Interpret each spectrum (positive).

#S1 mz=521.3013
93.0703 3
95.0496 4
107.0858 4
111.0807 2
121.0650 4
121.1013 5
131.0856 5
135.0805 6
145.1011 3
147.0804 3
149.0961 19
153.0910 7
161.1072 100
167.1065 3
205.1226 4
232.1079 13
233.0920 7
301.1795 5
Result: Formula candidates: C31H41N2O5+ 0.79. If right, neutral C31H40N2O5, [M+H]+. Under C31H41N2O5+: peaks explained: 301.1795 C19H25O3+, 233.0920 C12H13N2O3+, 205.1226 C13H17O2+, 161.1072 C10H13N2+, 153.0910 C9H13O2+, 131.0856 C10H11+, 107.0858 C8H11+. Elutes at 466 s.

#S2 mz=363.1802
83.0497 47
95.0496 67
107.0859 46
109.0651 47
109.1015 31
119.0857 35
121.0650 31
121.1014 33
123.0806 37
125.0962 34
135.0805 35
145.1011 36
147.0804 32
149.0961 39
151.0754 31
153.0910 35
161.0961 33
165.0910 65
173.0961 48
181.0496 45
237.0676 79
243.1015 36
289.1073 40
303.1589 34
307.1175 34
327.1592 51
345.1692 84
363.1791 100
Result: Likely formula C20H26O6 ([M+H]+, ion C20H27O6+). Elutes at 409 s.
Fragment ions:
363.1791 = C20H27O6+ (precursor)
345.1692 = C20H25O5+ (H2O lost)
327.1592 = C20H23O4+ (2 H2O lost)
307.1175 = C16H19O6+ (C4H8 lost)
303.1589 = C18H23O4+ (C2H4O2 lost)
289.1073 = C16H17O5+ (C4H10O lost)
243.1015 = C15H15O3+
181.0496 = C9H9O4+
173.0961 = C12H13O+
165.0910 = C10H13O2+
161.0961 = C11H13O+
153.0910 = C9H13O2+
151.0754 = C9H11O2+
147.0804 = C10H11O+
125.0962 = C8H13O+
121.0650 = C8H9O+
119.0857 = C9H11+
109.1015 = C8H13+
109.0651 = C7H9O+
107.0859 = C8H11+
95.0496 = C6H7O+
83.0497 = C5H7O+

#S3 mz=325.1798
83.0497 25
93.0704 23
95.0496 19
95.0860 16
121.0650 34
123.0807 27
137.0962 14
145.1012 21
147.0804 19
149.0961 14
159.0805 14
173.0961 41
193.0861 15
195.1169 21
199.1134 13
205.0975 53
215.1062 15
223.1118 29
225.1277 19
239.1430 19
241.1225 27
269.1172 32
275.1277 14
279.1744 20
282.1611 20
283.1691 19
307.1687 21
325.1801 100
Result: Ion formula C21H25O3+; adduct and structure open. Elutes at 483 s.
Fragment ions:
325.1801 = C21H25O3+ (precursor)
307.1687 = C21H23O2+ (H2O lost)
283.1691 = C19H23O2+ (C2H2O lost)
282.1611 = C19H22O2+•
279.1744 = C20H23O+ (CH2O2 lost)
269.1172 = C17H17O3+ (C4H8 lost)
241.1225 = C16H17O2+ (C5H8O lost)
239.1430 = C17H19O+ (C4H6O2 lost)
225.1277 = C16H17O+
223.1118 = C16H15O+
215.1062 = C14H15O2+
195.1169 = C15H15+
193.0861 = C11H13O3+
173.0961 = C12H13O+
159.0805 = C11H11O+
147.0804 = C10H11O+
137.0962 = C9H13O+
121.0650 = C8H9O+
95.0860 = C7H11+
95.0496 = C6H7O+
93.0704 = C7H9+
83.0497 = C5H7O+

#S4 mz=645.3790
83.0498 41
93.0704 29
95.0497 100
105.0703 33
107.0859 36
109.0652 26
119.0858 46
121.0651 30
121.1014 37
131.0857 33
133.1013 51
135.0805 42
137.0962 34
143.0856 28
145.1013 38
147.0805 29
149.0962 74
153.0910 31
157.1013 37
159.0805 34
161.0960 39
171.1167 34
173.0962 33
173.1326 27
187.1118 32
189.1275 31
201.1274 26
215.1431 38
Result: Tentative composition C40H53O7+. Elutes at 490 s.
Fragment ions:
215.1431 = C15H19O+
201.1274 = C14H17O+
189.1275 = C13H17O+
187.1118 = C13H15O+
173.1326 = C13H17+
173.0962 = C12H13O+
171.1167 = C13H15+
161.0960 = C11H13O+
159.0805 = C11H11O+
157.1013 = C12H13+
153.0910 = C9H13O2+
147.0805 = C10H11O+
143.0856 = C11H11+
137.0962 = C9H13O+
131.0857 = C10H11+
121.0651 = C8H9O+
119.0858 = C9H11+
109.0652 = C7H9O+
107.0859 = C8H11+
105.0703 = C8H9+
95.0497 = C6H7O+
93.0704 = C7H9+
83.0498 = C5H7O+

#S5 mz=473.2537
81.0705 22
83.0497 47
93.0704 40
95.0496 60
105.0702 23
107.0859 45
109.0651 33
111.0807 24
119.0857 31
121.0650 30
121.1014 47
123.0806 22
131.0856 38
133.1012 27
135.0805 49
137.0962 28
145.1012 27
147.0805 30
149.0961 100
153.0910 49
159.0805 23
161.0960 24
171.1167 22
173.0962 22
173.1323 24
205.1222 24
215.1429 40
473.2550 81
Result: Likely formula C27H36O7 ([M+H]+, ion C27H37O7+). Elutes at 431 s.
Fragment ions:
473.2550 = C27H37O7+ (precursor)
215.1429 = C15H19O+
205.1222 = C13H17O2+
173.1323 = C13H17+
173.0962 = C12H13O+
171.1167 = C13H15+
161.0960 = C11H13O+
159.0805 = C11H11O+
153.0910 = C9H13O2+
147.0805 = C10H11O+
137.0962 = C9H13O+
131.0856 = C10H11+
121.0650 = C8H9O+
119.0857 = C9H11+
111.0807 = C7H11O+
109.0651 = C7H9O+
107.0859 = C8H11+
105.0702 = C8H9+
95.0496 = C6H7O+
93.0704 = C7H9+
83.0497 = C5H7O+
81.0705 = C6H9+

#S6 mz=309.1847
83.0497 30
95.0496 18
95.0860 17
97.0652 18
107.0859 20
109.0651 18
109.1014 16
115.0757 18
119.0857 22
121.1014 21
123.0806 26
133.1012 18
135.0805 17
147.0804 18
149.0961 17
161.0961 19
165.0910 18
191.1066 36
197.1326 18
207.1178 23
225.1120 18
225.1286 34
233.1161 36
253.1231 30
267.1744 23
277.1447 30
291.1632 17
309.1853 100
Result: Tentative composition C21H25O2+. Elutes at 490 s.
Structure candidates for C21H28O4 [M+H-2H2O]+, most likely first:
0.23 21-hydroxypregn-4-ene-3,11,20-trione, CC12CCC(=O)C=C1CCC1C2C(=O)CC2(C)C(C(=O)CO)CCC12
0.77 other
Fragment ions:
309.1853 = C21H25O2+ (precursor)
267.1744 = C19H23O+ (C2H2O lost)
253.1231 = C17H17O2+ (C4H8 lost)
207.1178 = C16H15+
197.1326 = C15H17+
191.1066 = C12H15O2+
165.0910 = C10H13O2+
161.0961 = C11H13O+
147.0804 = C10H11O+
119.0857 = C9H11+
115.0757 = C6H11O2+
109.1014 = C8H13+
109.0651 = C7H9O+
107.0859 = C8H11+
97.0652 = C6H9O+
95.0860 = C7H11+
95.0496 = C6H7O+
83.0497 = C5H7O+

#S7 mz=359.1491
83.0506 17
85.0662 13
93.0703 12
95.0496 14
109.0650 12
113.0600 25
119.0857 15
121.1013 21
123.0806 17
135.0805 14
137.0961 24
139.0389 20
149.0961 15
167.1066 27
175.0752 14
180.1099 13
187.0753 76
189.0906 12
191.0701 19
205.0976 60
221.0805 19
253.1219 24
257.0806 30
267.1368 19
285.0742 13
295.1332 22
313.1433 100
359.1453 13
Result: [M+H]+ of C20H22O6; best candidate, uncertain: Triptonide, CC(C)C12OC1C1OC13C1(C)CCC4=C(COC4=O)C1CC1OC13C2=O. Elutes at 417 s.
Structure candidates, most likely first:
0.66 Triptonide, CC(C)C12OC1C1OC13C1(C)CCC4=C(COC4=O)C1CC1OC13C2=O as [M+H]+
0.14 Ailanthone, C=C1C(O)C2(O)OCC34C(CC5C(C)=CC(=O)C(O)C5(C)C23)OC(=O)CC14 as [M+H-H2O]+
0.20 other
Fragment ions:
359.1453 = C20H23O6+ (precursor)
313.1433 = C19H21O4+ (CH2O2 lost)
295.1332 = C19H19O3+ (CH2O2 + H2O lost)
257.0806 = C15H13O4+
253.1219 = C17H17O2+
221.0805 = C12H13O4+
191.0701 = C11H11O3+
189.0906 = C12H13O2+
187.0753 = C12H11O2+
175.0752 = C11H11O2+
167.1066 = C10H15O2+
139.0389 = C7H7O3+
137.0961 = C9H13O+
119.0857 = C9H11+
113.0600 = C6H9O2+
109.0650 = C7H9O+
95.0496 = C6H7O+
93.0703 = C7H9+

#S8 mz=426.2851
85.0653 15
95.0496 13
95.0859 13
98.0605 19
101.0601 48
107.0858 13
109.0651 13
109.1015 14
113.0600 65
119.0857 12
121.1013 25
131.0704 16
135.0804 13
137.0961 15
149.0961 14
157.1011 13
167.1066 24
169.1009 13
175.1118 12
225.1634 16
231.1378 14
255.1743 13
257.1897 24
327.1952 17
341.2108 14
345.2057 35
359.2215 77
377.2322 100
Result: Tentative composition C23H40NO6+. Elutes at 474 s.
Fragment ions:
377.2322 = C22H33O5+ (CH7NO lost)
359.2215 = C22H31O4+ (CH9NO2 lost)
345.2057 = C21H29O4+ (C2H11NO2 lost)
341.2108 = C22H29O3+ (CH11NO3 lost)
327.1952 = C21H27O3+ (C2H13NO3 lost)
231.1378 = C15H19O2+
225.1634 = C17H21+
175.1118 = C12H15O+
169.1009 = C13H13+
167.1066 = C10H15O2+
157.1011 = C12H13+
137.0961 = C9H13O+
131.0704 = C6H11O3+
119.0857 = C9H11+
113.0600 = C6H9O2+
109.1015 = C8H13+
109.0651 = C7H9O+
107.0858 = C8H11+
101.0601 = C5H9O2+
95.0859 = C7H11+
95.0496 = C6H7O+
85.0653 = C5H9O+

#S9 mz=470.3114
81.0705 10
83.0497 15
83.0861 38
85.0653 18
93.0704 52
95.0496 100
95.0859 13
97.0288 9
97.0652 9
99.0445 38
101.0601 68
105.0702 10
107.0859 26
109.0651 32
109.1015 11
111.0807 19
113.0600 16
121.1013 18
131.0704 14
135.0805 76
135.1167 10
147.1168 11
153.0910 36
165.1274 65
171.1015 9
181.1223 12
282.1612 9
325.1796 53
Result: Likely formula C25H40O7 ([M+NH4]+, ion C25H44NO7+). Elutes at 476 s.
Fragment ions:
181.1223 = C11H17O2+
171.1015 = C9H15O3+
165.1274 = C11H17O+
153.0910 = C9H13O2+
147.1168 = C11H15+
135.1167 = C10H15+
131.0704 = C6H11O3+
113.0600 = C6H9O2+
111.0807 = C7H11O+
109.1015 = C8H13+
109.0651 = C7H9O+
107.0859 = C8H11+
105.0702 = C8H9+
101.0601 = C5H9O2+
99.0445 = C5H7O2+
97.0652 = C6H9O+
97.0288 = C5H5O2+
95.0859 = C7H11+
95.0496 = C6H7O+
93.0704 = C7H9+
85.0653 = C5H9O+
83.0861 = C6H11+
83.0497 = C5H7O+
81.0705 = C6H9+

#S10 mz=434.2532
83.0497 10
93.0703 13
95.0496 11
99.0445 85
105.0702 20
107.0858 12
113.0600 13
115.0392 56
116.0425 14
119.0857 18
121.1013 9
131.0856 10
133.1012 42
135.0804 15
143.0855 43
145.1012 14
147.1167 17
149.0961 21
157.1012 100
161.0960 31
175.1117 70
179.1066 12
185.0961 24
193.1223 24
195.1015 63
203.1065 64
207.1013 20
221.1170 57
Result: Formula candidates: C24H36NO6+ 0.77. Under C24H36NO6+: fragments: 221.1170 C13H17O3+, 207.1013 C12H15O3+, 203.1065 C13H15O2+, 195.1015 C11H15O3+, 193.1223 C12H17O2+, 185.0961 C13H13O+, 179.1066 C11H15O2+, 175.1117 C12H15O+, 161.0960 C11H13O+, 157.1012 C12H13+, 147.1167 C11H15+, 143.0855 C11H11+, 131.0856 C10H11+, 119.0857 C9H11+, 115.0392 C5H7O3+, 113.0600 C6H9O2+, 107.0858 C8H11+, 105.0702 C8H9+, 99.0445 C5H7O2+, 95.0496 C6H7O+, 93.0703 C7H9+, 83.0497 C5H7O+. Elutes at 493 s.

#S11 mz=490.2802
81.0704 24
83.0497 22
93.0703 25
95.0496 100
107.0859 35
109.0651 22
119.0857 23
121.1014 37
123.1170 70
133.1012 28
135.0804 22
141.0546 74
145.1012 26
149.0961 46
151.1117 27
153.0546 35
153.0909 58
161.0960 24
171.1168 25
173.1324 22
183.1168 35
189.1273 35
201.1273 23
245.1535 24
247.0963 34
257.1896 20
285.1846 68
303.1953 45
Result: Likely formula C27H36O7 ([M+NH4]+, ion C27H40NO7+). Elutes at 487 s.
Fragment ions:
303.1953 = C19H27O3+
285.1846 = C19H25O2+
257.1896 = C18H25O+
247.0963 = C14H15O4+
245.1535 = C16H21O2+
201.1273 = C14H17O+
189.1273 = C13H17O+
183.1168 = C14H15+
173.1324 = C13H17+
171.1168 = C13H15+
161.0960 = C11H13O+
153.0909 = C9H13O2+
153.0546 = C8H9O3+
151.1117 = C10H15O+
141.0546 = C7H9O3+
123.1170 = C9H15+
119.0857 = C9H11+
109.0651 = C7H9O+
107.0859 = C8H11+
95.0496 = C6H7O+
93.0703 = C7H9+
83.0497 = C5H7O+
81.0704 = C6H9+

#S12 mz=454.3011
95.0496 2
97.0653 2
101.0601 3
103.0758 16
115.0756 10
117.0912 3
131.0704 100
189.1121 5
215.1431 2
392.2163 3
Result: Tentative composition C21H44NO9+. Elutes at 447 s.
Fragment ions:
189.1121 = C9H17O4+
131.0704 = C6H11O3+
115.0756 = C6H11O2+
103.0758 = C5H11O2+

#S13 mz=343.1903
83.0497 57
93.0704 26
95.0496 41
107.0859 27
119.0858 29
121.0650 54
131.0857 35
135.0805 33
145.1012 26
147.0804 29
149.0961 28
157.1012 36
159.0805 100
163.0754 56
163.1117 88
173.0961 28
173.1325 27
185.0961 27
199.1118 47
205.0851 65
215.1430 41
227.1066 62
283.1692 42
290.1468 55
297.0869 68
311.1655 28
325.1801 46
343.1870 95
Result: Mass differences fit H2O to 325.1801, CH4O to 311.1655, C2H4O2 to 283.1692. Fragments with one fitting formula: 173.1325 C13H17+, 163.1117 C11H15O+, 157.1012 C12H13+, 131.0857 C10H11+, 121.0650 C8H9O+, 119.0858 C9H11+, 107.0859 C8H11+, 95.0496 C6H7O+, 93.0704 C7H9+, 83.0497 C5H7O+. Elutes at 407 s.

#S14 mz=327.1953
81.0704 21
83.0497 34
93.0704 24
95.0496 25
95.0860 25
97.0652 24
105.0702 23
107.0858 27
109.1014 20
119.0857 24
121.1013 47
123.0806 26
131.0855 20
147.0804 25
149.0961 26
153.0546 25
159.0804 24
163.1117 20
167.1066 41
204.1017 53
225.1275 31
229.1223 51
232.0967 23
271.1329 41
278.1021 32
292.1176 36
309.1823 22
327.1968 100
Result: Ion formula C21H27O3+; adduct and structure open. Elutes at 438 s.
Fragment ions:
327.1968 = C21H27O3+ (precursor)
271.1329 = C17H19O3+ (C4H8 lost)
229.1223 = C15H17O2+ (C6H10O lost)
225.1275 = C16H17O+
167.1066 = C10H15O2+
163.1117 = C11H15O+
159.0804 = C11H11O+
153.0546 = C8H9O3+
147.0804 = C10H11O+
131.0855 = C10H11+
119.0857 = C9H11+
109.1014 = C8H13+
107.0858 = C8H11+
105.0702 = C8H9+
97.0652 = C6H9O+
95.0860 = C7H11+
95.0496 = C6H7O+
93.0704 = C7H9+
83.0497 = C5H7O+
81.0704 = C6H9+

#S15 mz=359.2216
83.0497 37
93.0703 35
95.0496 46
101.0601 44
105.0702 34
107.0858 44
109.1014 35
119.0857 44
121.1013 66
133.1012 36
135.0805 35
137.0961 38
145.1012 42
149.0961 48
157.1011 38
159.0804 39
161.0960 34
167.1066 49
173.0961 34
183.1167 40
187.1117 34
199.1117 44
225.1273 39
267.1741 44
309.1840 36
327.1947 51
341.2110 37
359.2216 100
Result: Likely formula C22H30O4 ([M+H]+, ion C22H31O4+). Elutes at 492 s.
Fragment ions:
359.2216 = C22H31O4+ (precursor)
341.2110 = C22H29O3+ (H2O lost)
267.1741 = C19H23O+ (C3H8O3 lost)
225.1273 = C16H17O+
199.1117 = C14H15O+
187.1117 = C13H15O+
183.1167 = C14H15+
173.0961 = C12H13O+
167.1066 = C10H15O2+
161.0960 = C11H13O+
159.0804 = C11H11O+
157.1011 = C12H13+
137.0961 = C9H13O+
119.0857 = C9H11+
109.1014 = C8H13+
107.0858 = C8H11+
105.0702 = C8H9+
101.0601 = C5H9O2+
95.0496 = C6H7O+
93.0703 = C7H9+
83.0497 = C5H7O+

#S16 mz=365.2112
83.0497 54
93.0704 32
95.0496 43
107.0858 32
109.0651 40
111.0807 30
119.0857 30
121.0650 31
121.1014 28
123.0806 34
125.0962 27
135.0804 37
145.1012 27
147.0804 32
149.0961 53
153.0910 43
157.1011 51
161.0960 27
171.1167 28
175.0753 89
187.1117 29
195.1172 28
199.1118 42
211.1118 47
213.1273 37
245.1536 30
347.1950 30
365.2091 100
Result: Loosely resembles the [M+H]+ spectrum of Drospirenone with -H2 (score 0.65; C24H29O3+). Formula candidates: C24H29O3+ 0.88. Under C24H29O3+: fragments: 245.1536 C16H21O2+, 213.1273 C15H17O+, 211.1118 C15H15O+, 199.1118 C14H15O+, 195.1172 C15H15+, 187.1117 C13H15O+, 175.0753 C11H11O2+, 171.1167 C13H15+, 161.0960 C11H13O+, 157.1011 C12H13+, 153.0910 C9H13O2+, 147.0804 C10H11O+, 125.0962 C8H13O+, 121.0650 C8H9O+, 119.0857 C9H11+, 111.0807 C7H11O+, 109.0651 C7H9O+, 107.0858 C8H11+, 95.0496 C6H7O+, 93.0704 C7H9+, 83.0497 C5H7O+. Elutes at 447 s.

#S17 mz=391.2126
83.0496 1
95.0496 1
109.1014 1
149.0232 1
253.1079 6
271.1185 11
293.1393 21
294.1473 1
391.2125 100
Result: Tentative composition C22H31O6+. This scan alone may not settle the call. Elutes at 390 s.
Fragment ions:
391.2125 = C22H31O6+ (precursor)
293.1393 = C16H21O5+ (C6H10O lost)
271.1185 = C13H19O6+
253.1079 = C13H17O5+
109.1014 = C8H13+

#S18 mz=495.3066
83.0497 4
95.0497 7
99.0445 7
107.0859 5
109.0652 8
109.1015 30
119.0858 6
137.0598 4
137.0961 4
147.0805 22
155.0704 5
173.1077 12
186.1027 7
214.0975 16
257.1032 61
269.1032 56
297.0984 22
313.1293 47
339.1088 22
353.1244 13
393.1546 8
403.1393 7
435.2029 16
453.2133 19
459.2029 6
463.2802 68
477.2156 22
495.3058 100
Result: Mass differences fit CH4O to 463.2802. Fragments with one fitting formula: 173.1077 C11H13N2+, 155.0704 C8H11O3+, 137.0961 C9H13O+, 137.0598 C8H9O2+, 119.0858 C9H11+, 109.1015 C8H13+, 109.0652 C7H9O+, 107.0859 C8H11+, 99.0445 C5H7O2+, 95.0497 C6H7O+, 83.0497 C5H7O+. Elutes at 397 s.

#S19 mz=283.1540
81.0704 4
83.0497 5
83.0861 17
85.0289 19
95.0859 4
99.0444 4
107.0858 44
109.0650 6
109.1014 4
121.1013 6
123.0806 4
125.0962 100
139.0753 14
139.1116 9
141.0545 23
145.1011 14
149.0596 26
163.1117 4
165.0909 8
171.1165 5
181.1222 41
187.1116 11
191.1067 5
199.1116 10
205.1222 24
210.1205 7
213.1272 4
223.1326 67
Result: Likely formula C15H22O5 ([M+H]+, ion C15H23O5+). Elutes at 478 s.
Fragment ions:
223.1326 = C13H19O3+ (C2H4O2 lost)
205.1222 = C13H17O2+ (C2H6O3 lost)
199.1116 = C14H15O+ (CH8O4 lost)
191.1067 = C12H15O2+ (C3H8O3 lost)
187.1116 = C13H15O+ (C2H8O4 lost)
181.1222 = C11H17O2+
171.1165 = C13H15+
165.0909 = C10H13O2+
163.1117 = C11H15O+
149.0596 = C9H9O2+
141.0545 = C7H9O3+
139.1116 = C9H15O+
139.0753 = C8H11O2+
125.0962 = C8H13O+
109.0650 = C7H9O+
107.0858 = C8H11+
99.0444 = C5H7O2+
85.0289 = C4H5O2+
83.0861 = C6H11+
83.0497 = C5H7O+

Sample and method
Organism listed for the study: Bacillariophyta
Instrument: Q Exactive
Preparation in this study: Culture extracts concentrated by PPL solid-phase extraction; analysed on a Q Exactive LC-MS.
This injection: extract: PPL solid-phase extraction
Study: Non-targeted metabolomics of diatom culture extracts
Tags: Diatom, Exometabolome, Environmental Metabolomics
